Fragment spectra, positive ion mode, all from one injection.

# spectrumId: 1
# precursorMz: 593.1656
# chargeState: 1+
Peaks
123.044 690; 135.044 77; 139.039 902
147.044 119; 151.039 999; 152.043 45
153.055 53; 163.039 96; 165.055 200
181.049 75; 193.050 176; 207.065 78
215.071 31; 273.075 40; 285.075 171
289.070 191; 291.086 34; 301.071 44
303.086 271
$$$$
By mass alone: 153.055 C8H9O3+, 139.039 C7H7O3+, 123.044 C7H7O2+. No formula scored well. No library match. Observed at 1.9 min.

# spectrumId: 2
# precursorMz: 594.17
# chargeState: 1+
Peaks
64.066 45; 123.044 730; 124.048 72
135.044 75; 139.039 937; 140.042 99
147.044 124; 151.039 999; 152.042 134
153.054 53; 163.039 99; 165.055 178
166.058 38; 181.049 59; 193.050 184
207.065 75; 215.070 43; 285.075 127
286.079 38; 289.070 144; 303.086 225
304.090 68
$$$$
Best ion formula, uncertain: C31H29O12+. The selected precursor is its M+1 isotope peak. Observed at 1.9 min.

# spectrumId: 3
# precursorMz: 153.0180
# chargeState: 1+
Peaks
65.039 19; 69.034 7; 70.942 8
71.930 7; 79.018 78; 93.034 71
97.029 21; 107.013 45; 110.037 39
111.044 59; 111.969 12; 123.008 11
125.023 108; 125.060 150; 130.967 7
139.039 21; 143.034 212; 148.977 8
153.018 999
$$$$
By mass alone: 125.023 C6H5O3+, 97.029 C5H5O2+, 93.034 C6H5O+, 79.018 C5H3O+. No formula scored well. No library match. Observed at 1.9 min.

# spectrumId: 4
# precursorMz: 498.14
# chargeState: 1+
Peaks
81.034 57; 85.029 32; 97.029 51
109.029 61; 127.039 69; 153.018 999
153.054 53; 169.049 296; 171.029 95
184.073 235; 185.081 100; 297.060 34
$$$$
By mass alone: 127.039 C6H7O3+, 109.029 C6H5O2+, 97.029 C5H5O2+, 81.034 C5H5O+. No formula scored well. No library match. Observed at 1.9 min.

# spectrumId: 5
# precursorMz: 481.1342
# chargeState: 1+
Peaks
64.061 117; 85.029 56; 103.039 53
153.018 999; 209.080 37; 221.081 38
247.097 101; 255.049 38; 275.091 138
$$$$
By mass alone: 103.039 C4H7O3+, 85.029 C4H5O2+. No formula scored well. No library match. Observed at 1.9 min.

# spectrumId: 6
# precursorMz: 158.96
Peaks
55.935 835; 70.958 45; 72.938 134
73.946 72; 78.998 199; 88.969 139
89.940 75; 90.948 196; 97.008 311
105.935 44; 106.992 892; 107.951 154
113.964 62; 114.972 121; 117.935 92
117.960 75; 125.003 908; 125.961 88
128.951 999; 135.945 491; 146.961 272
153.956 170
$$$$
Likely inorganic or metal-containing ion. Observed at 1.9 min.

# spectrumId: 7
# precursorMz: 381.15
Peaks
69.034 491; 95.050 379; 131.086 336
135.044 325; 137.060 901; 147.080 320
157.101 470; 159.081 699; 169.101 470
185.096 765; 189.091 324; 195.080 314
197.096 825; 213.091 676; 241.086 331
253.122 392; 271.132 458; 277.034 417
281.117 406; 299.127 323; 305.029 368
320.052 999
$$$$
By mass alone: 169.101 C13H13+, 157.101 C12H13+, 131.086 C10H11+, 95.050 C6H7O+, 69.034 C4H5O+. No formula scored well. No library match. Observed at 1.9 min.

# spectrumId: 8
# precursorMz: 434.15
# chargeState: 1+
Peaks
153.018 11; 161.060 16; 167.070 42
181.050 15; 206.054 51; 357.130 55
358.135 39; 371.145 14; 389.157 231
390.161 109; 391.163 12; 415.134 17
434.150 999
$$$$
Best ion formula, uncertain: C20H26NaO9+. The selected precursor is its M+1 isotope peak. Observed at 2.0 min.

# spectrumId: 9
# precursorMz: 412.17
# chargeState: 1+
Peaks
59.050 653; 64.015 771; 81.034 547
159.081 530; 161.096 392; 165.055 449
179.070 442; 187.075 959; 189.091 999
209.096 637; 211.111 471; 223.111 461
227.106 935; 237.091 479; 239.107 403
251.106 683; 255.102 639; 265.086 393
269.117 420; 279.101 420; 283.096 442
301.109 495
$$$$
Best ion formula, uncertain: C20H27O9+. The selected precursor is its M+1 isotope peak. Observed at 2.0 min.

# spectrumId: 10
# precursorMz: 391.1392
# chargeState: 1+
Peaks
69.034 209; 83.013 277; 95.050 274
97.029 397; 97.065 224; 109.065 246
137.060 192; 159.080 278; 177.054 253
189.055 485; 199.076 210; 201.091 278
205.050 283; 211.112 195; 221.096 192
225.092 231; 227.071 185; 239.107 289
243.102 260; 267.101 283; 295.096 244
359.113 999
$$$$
By mass alone: 109.065 C7H9O+, 97.065 C6H9O+, 97.029 C5H5O2+, 95.050 C6H7O+, 83.013 C4H3O2+, 69.034 C4H5O+. No formula scored well. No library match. Observed at 2.0 min.

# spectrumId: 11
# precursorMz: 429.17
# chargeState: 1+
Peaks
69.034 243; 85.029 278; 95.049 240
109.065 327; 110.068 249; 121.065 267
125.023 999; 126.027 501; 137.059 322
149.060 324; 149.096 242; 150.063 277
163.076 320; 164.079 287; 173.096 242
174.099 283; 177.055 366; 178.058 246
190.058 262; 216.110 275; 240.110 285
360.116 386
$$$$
By mass alone: 125.023 C6H5O3+, 121.065 C8H9O+, 109.065 C7H9O+, 95.049 C6H7O+, 85.029 C4H5O2+, 69.034 C4H5O+. No formula scored well. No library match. Observed at 2.0 min.

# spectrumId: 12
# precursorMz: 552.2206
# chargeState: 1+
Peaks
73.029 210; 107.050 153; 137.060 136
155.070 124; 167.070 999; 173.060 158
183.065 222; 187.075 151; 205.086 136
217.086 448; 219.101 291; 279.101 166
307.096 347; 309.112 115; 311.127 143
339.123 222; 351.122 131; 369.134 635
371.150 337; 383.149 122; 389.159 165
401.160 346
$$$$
By mass alone: 155.070 C8H11O3+, 107.050 C7H7O+, 73.029 C3H5O2+. No formula scored well. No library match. Observed at 2.0 min.

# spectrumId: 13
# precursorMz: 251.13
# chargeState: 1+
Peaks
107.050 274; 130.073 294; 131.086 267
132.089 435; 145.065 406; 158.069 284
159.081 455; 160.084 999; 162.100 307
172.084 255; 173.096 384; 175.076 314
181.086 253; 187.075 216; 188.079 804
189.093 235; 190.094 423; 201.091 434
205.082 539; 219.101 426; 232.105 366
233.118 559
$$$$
By mass alone: 131.086 C10H11+, 107.050 C7H7O+. No formula scored well. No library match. Observed at 2.0 min.

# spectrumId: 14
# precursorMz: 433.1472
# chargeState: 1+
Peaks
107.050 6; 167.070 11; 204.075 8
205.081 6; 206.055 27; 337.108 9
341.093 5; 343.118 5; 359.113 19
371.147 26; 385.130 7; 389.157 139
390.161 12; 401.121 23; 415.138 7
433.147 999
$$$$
No formula scored well. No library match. Observed at 2.0 min.

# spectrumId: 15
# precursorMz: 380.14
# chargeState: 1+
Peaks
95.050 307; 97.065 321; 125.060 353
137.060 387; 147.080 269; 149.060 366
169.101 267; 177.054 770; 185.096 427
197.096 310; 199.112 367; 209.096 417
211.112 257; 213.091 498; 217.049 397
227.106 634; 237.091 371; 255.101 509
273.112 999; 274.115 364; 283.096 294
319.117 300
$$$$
By mass alone: 169.101 C13H13+, 147.080 C10H11O+, 125.060 C7H9O2+, 97.065 C6H9O+, 95.050 C6H7O+. No formula scored well. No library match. Observed at 2.1 min.

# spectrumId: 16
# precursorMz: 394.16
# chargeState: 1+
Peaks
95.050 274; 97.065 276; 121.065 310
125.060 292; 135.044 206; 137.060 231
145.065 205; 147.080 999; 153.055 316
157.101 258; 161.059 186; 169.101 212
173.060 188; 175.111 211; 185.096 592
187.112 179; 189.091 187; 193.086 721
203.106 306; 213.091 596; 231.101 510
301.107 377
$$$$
By mass alone: 169.101 C13H13+, 157.101 C12H13+, 153.055 C8H9O3+, 125.060 C7H9O2+, 121.065 C8H9O+, 97.065 C6H9O+, 95.050 C6H7O+. No formula scored well. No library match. Observed at 2.1 min.

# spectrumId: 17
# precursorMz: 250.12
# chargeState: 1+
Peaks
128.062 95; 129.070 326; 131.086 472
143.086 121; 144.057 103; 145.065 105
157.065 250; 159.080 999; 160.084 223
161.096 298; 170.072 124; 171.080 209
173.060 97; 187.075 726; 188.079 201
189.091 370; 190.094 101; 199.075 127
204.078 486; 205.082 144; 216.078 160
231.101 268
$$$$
By mass alone: 143.086 C11H11+, 131.086 C10H11+, 129.070 C10H9+. No formula scored well. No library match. Observed at 2.1 min.

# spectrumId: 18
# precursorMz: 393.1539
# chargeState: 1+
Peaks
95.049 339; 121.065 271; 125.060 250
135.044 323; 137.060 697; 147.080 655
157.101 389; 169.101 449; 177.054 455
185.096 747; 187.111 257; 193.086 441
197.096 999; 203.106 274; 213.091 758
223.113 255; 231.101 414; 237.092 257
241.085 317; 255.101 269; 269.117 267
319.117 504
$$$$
By mass alone: 169.101 C13H13+, 157.101 C12H13+, 125.060 C7H9O2+, 121.065 C8H9O+, 95.049 C6H7O+. No formula scored well. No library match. Observed at 2.1 min.

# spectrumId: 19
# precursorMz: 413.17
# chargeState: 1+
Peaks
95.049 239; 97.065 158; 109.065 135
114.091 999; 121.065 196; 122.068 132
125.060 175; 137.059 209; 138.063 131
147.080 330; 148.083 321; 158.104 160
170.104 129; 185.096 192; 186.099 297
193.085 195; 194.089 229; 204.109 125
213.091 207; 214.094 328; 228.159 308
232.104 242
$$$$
By mass alone: 170.104 C6H12N5O+, 125.060 C7H9O2+, 121.065 C8H9O+, 114.091 C6H12NO+, 109.065 C7H9O+, 97.065 C6H9O+, 95.049 C6H7O+. No formula scored well. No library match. Observed at 2.1 min.

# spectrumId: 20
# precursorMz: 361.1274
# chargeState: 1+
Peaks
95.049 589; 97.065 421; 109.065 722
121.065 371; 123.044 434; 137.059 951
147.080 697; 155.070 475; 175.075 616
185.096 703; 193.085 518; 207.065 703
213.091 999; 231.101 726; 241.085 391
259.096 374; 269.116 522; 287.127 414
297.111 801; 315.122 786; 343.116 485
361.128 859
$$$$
By mass alone: 123.044 C7H7O2+, 121.065 C8H9O+, 109.065 C7H9O+, 97.065 C6H9O+, 95.049 C6H7O+. No formula scored well. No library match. Observed at 2.1 min.

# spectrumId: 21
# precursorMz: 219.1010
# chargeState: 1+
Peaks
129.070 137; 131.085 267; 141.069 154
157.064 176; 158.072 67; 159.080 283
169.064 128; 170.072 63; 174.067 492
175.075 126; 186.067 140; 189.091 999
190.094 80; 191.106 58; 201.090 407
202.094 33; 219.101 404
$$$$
By mass alone: 131.085 C10H11+, 129.070 C10H9+. No formula scored well. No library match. Observed at 2.2 min.

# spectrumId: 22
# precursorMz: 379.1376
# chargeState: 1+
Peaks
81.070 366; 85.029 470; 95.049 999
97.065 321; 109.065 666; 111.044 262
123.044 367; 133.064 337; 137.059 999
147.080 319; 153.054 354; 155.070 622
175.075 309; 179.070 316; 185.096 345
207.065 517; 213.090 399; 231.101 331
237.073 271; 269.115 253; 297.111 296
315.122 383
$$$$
By mass alone: 123.044 C7H7O2+, 111.044 C6H7O2+, 109.065 C7H9O+, 97.065 C6H9O+, 95.049 C6H7O+, 85.029 C4H5O2+, 81.070 C6H9+. No formula scored well. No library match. Observed at 2.2 min.

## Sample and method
Source: Euphorbiaceae
Mass spectrometer: Q-Exactive Plus
Preparation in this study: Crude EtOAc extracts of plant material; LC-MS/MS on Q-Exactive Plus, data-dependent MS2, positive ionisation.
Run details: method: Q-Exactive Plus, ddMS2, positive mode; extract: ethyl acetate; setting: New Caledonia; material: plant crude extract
Study: New Caledonian Euphorbiaceae part2
